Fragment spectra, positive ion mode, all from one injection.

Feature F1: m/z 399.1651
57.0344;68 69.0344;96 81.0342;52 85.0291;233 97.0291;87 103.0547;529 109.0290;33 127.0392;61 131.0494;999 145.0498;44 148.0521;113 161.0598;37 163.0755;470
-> Tentatively COc1cc(C=CCO)ccc1OC(CO)COC1OC(CO)C(O)C(O)C1O or a related isomer (C19H28O10, [M+H-H2O]+). Energy setting: 27.5.
Candidates for C19H28O10 [M+H-H2O]+, with the chance of each: COc1cc(C=CCO)ccc1OC(CO)COC1OC(CO)C(O)C(O)C1O (14%); COc1cc(C=CCOC(CO)COC2OC(CO)C(O)C(O)C2O)ccc1O (4%); other (82%)
Fragment ions: 163.0755 C10H11O2+; 148.0521 C9H8O2+•; 145.0498 C6H9O4+; 131.0494 C9H7O+; 127.0392 C6H7O3+; 103.0547 C8H7+; 97.0291 C5H5O2+; 85.0291 C4H5O2+; 81.0342 C5H5O+; 69.0344 C4H5O+; 57.0344 C3H5O+

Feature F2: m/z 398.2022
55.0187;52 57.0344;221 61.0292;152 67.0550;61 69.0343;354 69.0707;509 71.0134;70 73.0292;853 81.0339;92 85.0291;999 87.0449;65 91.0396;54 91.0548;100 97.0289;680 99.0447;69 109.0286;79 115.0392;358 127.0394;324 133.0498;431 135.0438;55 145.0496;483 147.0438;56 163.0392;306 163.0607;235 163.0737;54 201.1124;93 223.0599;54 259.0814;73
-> Tentatively C=C(C)CCOC1OC(COC2OCC(O)C(O)C2O)C(O)C(O)C1O or a related isomer (C16H28O10, [M+NH4]+). Likely class: Fatty Acyls. Energy setting: 27.5.
Fragment ions: 201.1124 C10H17O4+; 163.0607 C6H11O5+; 163.0392 C9H7O3+; 147.0438 C9H7O2+; 145.0496 C6H9O4+; 135.0438 C8H7O2+; 133.0498 C5H9O4+; 127.0394 C6H7O3+; 115.0392 C5H7O3+; 109.0286 C6H5O2+; 99.0447 C5H7O2+; 97.0289 C5H5O2+; 91.0548 C7H7+; 91.0396 C3H7O3+; 87.0449 C4H7O2+; 85.0291 C4H5O2+; 81.0339 C5H5O+; 73.0292 C3H5O2+; 71.0134 C3H3O2+; 69.0707 C5H9+; 69.0343 C4H5O+; 67.0550 C5H7+; 61.0292 C2H5O2+; 57.0344 C3H5O+; 55.0187 C3H3O+

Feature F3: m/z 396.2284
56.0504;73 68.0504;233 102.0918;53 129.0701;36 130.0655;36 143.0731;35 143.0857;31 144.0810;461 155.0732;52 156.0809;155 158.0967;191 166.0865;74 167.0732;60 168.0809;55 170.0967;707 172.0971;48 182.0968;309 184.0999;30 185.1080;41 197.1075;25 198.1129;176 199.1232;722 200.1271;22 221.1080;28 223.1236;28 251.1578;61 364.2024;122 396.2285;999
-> Ion C23H30N3O3+, likely [M+H]+ of C23H29N3O3; structure open. Energy setting: 27.5.
Fragment ions: 396.2285 C23H30N3O3+ precursor; 364.2024 C22H26N3O2+ (loss of CH4O); 199.1232 C13H15N2+; 198.1129 C10H16NO3+; 185.1080 C12H13N2+; 182.0968 C13H12N+; 172.0971 C8H14NO3+; 170.0967 C12H12N+; 168.0809 C12H10N+; 166.0865 C9H12NO2+; 158.0967 C11H12N+; 156.0809 C11H10N+; 144.0810 C10H10N+; 143.0857 C11H11+; 130.0655 C9H8N+; 129.0701 C10H9+; 102.0918 C5H12NO+; 68.0504 C4H6N+; 56.0504 C3H6N+

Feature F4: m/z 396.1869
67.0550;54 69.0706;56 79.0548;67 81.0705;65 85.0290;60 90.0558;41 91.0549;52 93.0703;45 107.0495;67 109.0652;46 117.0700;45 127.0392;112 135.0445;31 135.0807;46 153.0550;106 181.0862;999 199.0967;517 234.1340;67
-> Ion C16H30NO10+, likely [M+NH4]+ of C16H26O10; structure open. Energy setting: 27.5.
Fragment ions: 234.1340 C10H20NO5+; 199.0967 C10H15O4+; 181.0862 C10H13O3+; 153.0550 C8H9O3+; 135.0807 C9H11O+; 127.0392 C6H7O3+; 117.0700 C9H9+; 109.0652 C7H9O+; 107.0495 C7H7O+; 93.0703 C7H9+; 91.0549 C7H7+; 85.0290 C4H5O2+; 81.0705 C6H9+; 79.0548 C6H7+; 69.0706 C5H9+; 67.0550 C5H7+

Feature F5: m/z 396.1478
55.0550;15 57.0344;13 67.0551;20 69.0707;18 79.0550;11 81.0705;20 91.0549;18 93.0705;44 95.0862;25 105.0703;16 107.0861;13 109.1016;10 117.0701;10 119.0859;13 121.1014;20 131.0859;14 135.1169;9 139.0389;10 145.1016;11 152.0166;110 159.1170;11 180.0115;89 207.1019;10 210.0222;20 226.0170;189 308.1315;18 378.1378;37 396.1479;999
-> Ion C19H26NO6S+, likely [M+H]+ of C19H25NO6S; structure open. Energy setting: 27.5.
Fragment ions: 396.1479 C19H26NO6S+ precursor; 378.1378 C19H24NO5S+ (loss of H2O); 308.1315 C16H22NO3S+ (loss of C3H4O3); 226.0170 C9H8NO4S+; 210.0222 C9H8NO3S+; 207.1019 C12H15O3+; 180.0115 C8H6NO2S+; 159.1170 C12H15+; 152.0166 C7H6NOS+; 145.1016 C11H13+; 139.0389 C7H7O3+; 135.1169 C10H15+; 131.0859 C10H11+; 121.1014 C9H13+; 119.0859 C9H11+; 117.0701 C9H9+; 109.1016 C8H13+; 107.0861 C8H11+; 105.0703 C8H9+; 95.0862 C7H11+; 93.0705 C7H9+; 91.0549 C7H7+; 81.0705 C6H9+; 79.0550 C6H7+; 69.0707 C5H9+; 67.0551 C5H7+; 57.0344 C3H5O+; 55.0550 C4H7+

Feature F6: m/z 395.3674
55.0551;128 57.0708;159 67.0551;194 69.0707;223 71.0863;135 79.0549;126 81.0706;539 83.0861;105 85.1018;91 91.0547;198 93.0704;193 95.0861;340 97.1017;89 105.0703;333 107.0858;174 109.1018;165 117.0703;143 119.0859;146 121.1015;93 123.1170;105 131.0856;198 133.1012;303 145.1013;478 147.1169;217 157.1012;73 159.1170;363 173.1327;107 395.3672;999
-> Ion C29H47+, likely [M+H-2H2O]+ of C29H50O2; structure open. Likely class: Steroids and steroid derivatives. Energy setting: 27.5.
Fragment ions: 395.3672 C29H47+ precursor; 173.1327 C13H17+; 159.1170 C12H15+; 157.1012 C12H13+; 147.1169 C11H15+; 145.1013 C11H13+; 133.1012 C10H13+; 131.0856 C10H11+; 123.1170 C9H15+; 121.1015 C9H13+; 119.0859 C9H11+; 117.0703 C9H9+; 109.1018 C8H13+; 107.0858 C8H11+; 105.0703 C8H9+; 97.1017 C7H13+; 95.0861 C7H11+; 93.0704 C7H9+; 91.0547 C7H7+; 85.1018 C6H13+; 83.0861 C6H11+; 81.0706 C6H9+; 79.0549 C6H7+; 71.0863 C5H11+; 69.0707 C5H9+; 67.0551 C5H7+; 57.0708 C4H9+; 55.0551 C4H7+

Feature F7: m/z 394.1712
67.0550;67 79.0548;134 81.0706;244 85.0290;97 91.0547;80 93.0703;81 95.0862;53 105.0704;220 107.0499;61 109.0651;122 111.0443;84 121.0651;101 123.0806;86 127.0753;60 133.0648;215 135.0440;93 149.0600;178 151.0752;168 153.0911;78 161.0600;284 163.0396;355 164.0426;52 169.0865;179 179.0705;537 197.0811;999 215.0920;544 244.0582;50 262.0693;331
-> Tentatively loganic acid, CC1C(O)CC2C(C(=O)O)=COC(OC3OC(CO)C(O)C(O)C3O)C21 or a related isomer (C16H24O10, [M+NH4]+). Energy setting: 27.5.
Candidates for C16H24O10 [M+NH4]+, with the chance of each: loganic acid, CC1C(O)CC2C(C(=O)O)=COC(OC3OC(CO)C(O)C(O)C3O)C21 (24%); Adoxosidic acid, O=C(O)C1=COC(OC2OC(CO)C(O)C(O)C2O)C2C(CO)CCC12 (3%); other (73%)
Fragment ions: 262.0693 C10H14O8+•; 215.0920 C10H15O5+; 197.0811 C10H13O4+; 179.0705 C10H11O3+; 169.0865 C9H13O3+; 163.0396 C9H7O3+; 161.0600 C10H9O2+; 153.0911 C9H13O2+; 151.0752 C9H11O2+; 149.0600 C9H9O2+; 135.0440 C8H7O2+; 133.0648 C9H9O+; 127.0753 C7H11O2+; 123.0806 C8H11O+; 121.0651 C8H9O+; 111.0443 C6H7O2+; 109.0651 C7H9O+; 107.0499 C7H7O+; 105.0704 C8H9+; 95.0862 C7H11+; 93.0703 C7H9+; 91.0547 C7H7+; 85.0290 C4H5O2+; 81.0706 C6H9+; 79.0548 C6H7+; 67.0550 C5H7+

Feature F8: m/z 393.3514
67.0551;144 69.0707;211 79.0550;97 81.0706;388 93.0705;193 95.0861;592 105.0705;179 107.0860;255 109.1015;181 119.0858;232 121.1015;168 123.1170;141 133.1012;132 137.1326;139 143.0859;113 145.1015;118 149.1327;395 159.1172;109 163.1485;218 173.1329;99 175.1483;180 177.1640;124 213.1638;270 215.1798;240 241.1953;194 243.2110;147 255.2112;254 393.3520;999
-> Tentative composition C29H45+. Energy setting: 27.5.
Fragment ions: 393.3520 C29H45+ precursor; 255.2112 C19H27+; 243.2110 C18H27+; 241.1953 C18H25+; 215.1798 C16H23+; 213.1638 C16H21+; 177.1640 C13H21+; 175.1483 C13H19+; 173.1329 C13H17+; 163.1485 C12H19+; 159.1172 C12H15+; 149.1327 C11H17+; 145.1015 C11H13+; 143.0859 C11H11+; 137.1326 C10H17+; 133.1012 C10H13+; 123.1170 C9H15+; 121.1015 C9H13+; 119.0858 C9H11+; 109.1015 C8H13+; 107.0860 C8H11+; 105.0705 C8H9+; 95.0861 C7H11+; 93.0705 C7H9+; 81.0706 C6H9+; 79.0550 C6H7+; 69.0707 C5H9+; 67.0551 C5H7+

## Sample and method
Species named by the depositors: Nyssa sinensis
Instrument: Q Exactive
Project: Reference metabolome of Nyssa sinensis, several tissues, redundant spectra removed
